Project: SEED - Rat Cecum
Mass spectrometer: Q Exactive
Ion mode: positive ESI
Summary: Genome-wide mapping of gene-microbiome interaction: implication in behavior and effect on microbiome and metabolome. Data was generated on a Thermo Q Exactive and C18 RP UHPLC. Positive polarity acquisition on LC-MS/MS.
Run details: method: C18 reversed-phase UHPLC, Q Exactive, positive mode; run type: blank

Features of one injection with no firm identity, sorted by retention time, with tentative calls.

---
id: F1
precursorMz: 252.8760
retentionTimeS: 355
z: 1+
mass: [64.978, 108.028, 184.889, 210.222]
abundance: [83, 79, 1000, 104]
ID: Likely inorganic or metal-containing ion.

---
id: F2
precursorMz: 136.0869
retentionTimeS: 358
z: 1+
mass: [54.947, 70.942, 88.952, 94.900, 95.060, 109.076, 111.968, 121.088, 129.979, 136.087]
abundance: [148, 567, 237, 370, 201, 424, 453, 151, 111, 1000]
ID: Ion formula probably C7H10N3+. This spectrum alone may not be enough to confirm it.

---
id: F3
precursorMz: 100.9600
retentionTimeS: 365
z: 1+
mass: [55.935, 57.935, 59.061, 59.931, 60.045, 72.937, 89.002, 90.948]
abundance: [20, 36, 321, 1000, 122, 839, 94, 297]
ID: Likely inorganic or metal-containing ion.

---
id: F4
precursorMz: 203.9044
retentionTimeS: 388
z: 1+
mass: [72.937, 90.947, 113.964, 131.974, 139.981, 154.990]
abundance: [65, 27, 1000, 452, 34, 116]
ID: Likely inorganic or metal-containing ion.
